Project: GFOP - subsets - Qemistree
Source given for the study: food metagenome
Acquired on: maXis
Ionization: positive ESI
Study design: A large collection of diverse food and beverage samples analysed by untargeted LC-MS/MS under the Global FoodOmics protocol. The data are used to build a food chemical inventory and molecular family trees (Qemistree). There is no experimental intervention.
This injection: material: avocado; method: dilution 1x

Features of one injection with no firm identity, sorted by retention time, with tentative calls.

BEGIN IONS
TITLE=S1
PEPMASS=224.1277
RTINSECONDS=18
123.0443 100 C7H7O2+ loss of C5H11NO
119.0495 31 C8H7O+ loss of C4H11NO2
95.0498 28 C6H7O+ loss of C6H11NO2
147.0441 25 C9H7O2+ loss of C3H11NO
165.0550 16 C9H9O3+ loss of C3H9N
124.0466 6
105.0453 4
91.0549 3
121.0649 3
103.0544 3
137.0619 2
96.0530 2
120.0515 1
166.0583 1
148.0490 1
224.1274 1 precursor
131.0186 1
END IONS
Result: [M]+ of C12H18NO3, probably tyrosine betaine, C[N+](C)(C)C(Cc1ccc(O)cc1)C(=O)O.
Possible structures for C12H18NO3 [M]+ (probability): tyrosine betaine, C[N+](C)(C)C(Cc1ccc(O)cc1)C(=O)O, p=0.72 | none of these, p=0.28

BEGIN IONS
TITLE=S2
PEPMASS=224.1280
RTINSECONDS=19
123.0441 100 C7H7O2+ loss of C5H11NO
119.0495 33 C8H7O+ loss of C4H11NO2
147.0437 30 C9H7O2+ loss of C3H11NO
95.0494 25 C6H7O+ loss of C6H11NO2
165.0543 16 C9H9O3+ loss of C3H9N
105.0442 8
124.0469 7
91.0545 6 C7H7+ benzyl/tropylium
103.0546 4 C8H7+ loss of C4H11NO3
137.0604 3
138.0594 2
148.0450 2
224.1303 2 precursor
120.0565 2
121.0658 2
166.0575 2
164.0676 1
122.0228 1
END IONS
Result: [M]+ of C12H18NO3, probably tyrosine betaine, C[N+](C)(C)C(Cc1ccc(O)cc1)C(=O)O.
Possible structures for C12H18NO3 [M]+ (probability): tyrosine betaine, C[N+](C)(C)C(Cc1ccc(O)cc1)C(=O)O, p=0.72 | none of these, p=0.28

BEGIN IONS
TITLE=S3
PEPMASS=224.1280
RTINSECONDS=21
123.0441 100 C7H7O2+ loss of C5H11NO
119.0490 34 C8H7O+ loss of C4H11NO2
147.0440 29 C9H7O2+ loss of C3H11NO
95.0497 26 C6H7O+ loss of C6H11NO2
165.0548 17 C9H9O3+ loss of C3H9N
124.0476 5
91.0549 4 C7H7+ benzyl/tropylium
105.0445 3
103.0550 3
224.1278 3 precursor
121.0650 3
120.0532 2
137.0600 2
148.0475 2
166.0572 1
96.0533 1
109.0655 1
164.0715 1
END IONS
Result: [M]+ of C12H18NO3, probably tyrosine betaine, C[N+](C)(C)C(Cc1ccc(O)cc1)C(=O)O.
Possible structures for C12H18NO3 [M]+ (probability): tyrosine betaine, C[N+](C)(C)C(Cc1ccc(O)cc1)C(=O)O, p=0.72 | none of these, p=0.28

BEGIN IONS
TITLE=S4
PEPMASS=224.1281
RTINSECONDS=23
123.0441 100 C7H7O2+ loss of C5H11NO
119.0492 34 C8H7O+ loss of C4H11NO2
95.0496 29 C6H7O+ loss of C6H11NO2
147.0439 26 C9H7O2+ loss of C3H11NO
165.0544 14 C9H9O3+ loss of C3H9N
124.0475 6
91.0547 5 C7H7+ benzyl/tropylium
105.0452 5
103.0543 3
121.0645 3
120.0531 3
137.0591 2
148.0476 2
96.0531 2
224.1282 2 precursor
60.0836 1
109.0648 1
77.0396 1
END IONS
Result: [M]+ of C12H18NO3, probably tyrosine betaine, C[N+](C)(C)C(Cc1ccc(O)cc1)C(=O)O.
Possible structures for C12H18NO3 [M]+ (probability): tyrosine betaine, C[N+](C)(C)C(Cc1ccc(O)cc1)C(=O)O, p=0.72 | none of these, p=0.28

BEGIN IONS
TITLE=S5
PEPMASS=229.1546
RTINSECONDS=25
142.0860 100 C7H12NO2+ loss of C4H9NO
229.1548 85 precursor
70.0664 13 C4H8N+ loss of C7H13NO3
114.0548 9 C5H8NO2+ loss of C6H13NO
143.0893 6
96.0812 6 C6H10N+ loss of C5H11NO3
124.0756 5 C7H10NO+ loss of C4H11NO2
114.0908 4
170.0809 3
116.0697 2
126.0913 2
98.0589 1
END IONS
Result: [M]+ of C11H21N2O3; best candidate, uncertain: Tmap, CC(C(=O)N1CCCC1C(=O)[O-])[N+](C)(C)C.
Possible structures (probability): Tmap, CC(C(=O)N1CCCC1C(=O)[O-])[N+](C)(C)C as [M]+, p=0.69 | C[N+](C)(C)CCC(=O)N1CCCC1C(=O)O as [M]+ (in silico), p=0.03 | none of these, p=0.28

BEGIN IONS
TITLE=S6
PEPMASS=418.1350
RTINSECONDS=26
152.0706 100 C8H10NO2+
108.0809 43 C7H10N+
418.1346 20 precursor
170.0815 15 C8H12NO3+
124.0761 14 C7H10NO+
136.0760 14 C8H10NO+
400.1221 12 C17H22NO10+ loss of H2O
134.0599 11 C8H8NO+
106.0652 9 C7H8N+
374.1454 9 C16H24NO9+ loss of CO2
153.0738 9
356.1343 8 C16H22NO8+ loss of CH2O3
332.1329 7 C14H22NO8+ loss of C3H2O3
127.0394 4 C6H7O3+
314.1222 4
109.0848 3
123.0684 3
137.0817 2
END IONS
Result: Likely Cc1ncc(COC2OC(COC(=O)CC(=O)O)C(O)C(O)C2O)c(CO)c1O or a close isomer (C17H23NO11, [M+H]+). Class: Pyridines and derivatives.
Possible structures for C17H23NO11 [M+H]+ (probability): Cc1ncc(COC2OC(COC(=O)CC(=O)O)C(O)C(O)C2O)c(CO)c1O, p=0.74 | none of these, p=0.26

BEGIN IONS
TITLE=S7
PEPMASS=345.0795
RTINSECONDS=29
301.0896 100 C11H18NaO8+ loss of CO2
303.1031 59
345.0792 56 precursor
259.0775 40 C9H16NaO7+ loss of C3H2O3
261.0912 24 C9H18NaO7+ loss of C3O3
139.0378 13
113.0332 10
295.0737 9
167.0327 9
127.0391 8 C6H7O3+
302.1000 7
304.1114 7
307.0974 6
237.0237 6
190.0336 5
109.0301 5 C6H5O2+
97.0271 4
191.0337 4 C10H7O4+ loss of C2H11NaO6
END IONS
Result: Best ion formula, uncertain: C12H18NaO10+.

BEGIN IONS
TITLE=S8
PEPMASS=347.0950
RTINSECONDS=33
303.1058 100 C11H20NaO8+ loss of CO2
347.0942 100 precursor
261.0926 21 C9H18NaO7+ loss of C3H2O3
301.0904 20 C11H18NaO8+ loss of CH2O2
304.1080 13
345.0847 11
141.0539 5
185.0441 5
237.0278 5
259.0787 4
191.0381 4
139.0351 4
219.0184 4
271.0346 4
285.0972 3
166.0879 3
302.0935 3
174.1123 3
END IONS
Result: C12H20NaO10+; most likely C12H20O10 as [M+Na]+. No structure assigned.
Possible structures for C12H20O10 [M+Na]+ (probability): CC(O)COC1OC(COC(=O)CC(=O)O)C(O)C(O)C1O (in silico), p=0.13 | none of these, p=0.87
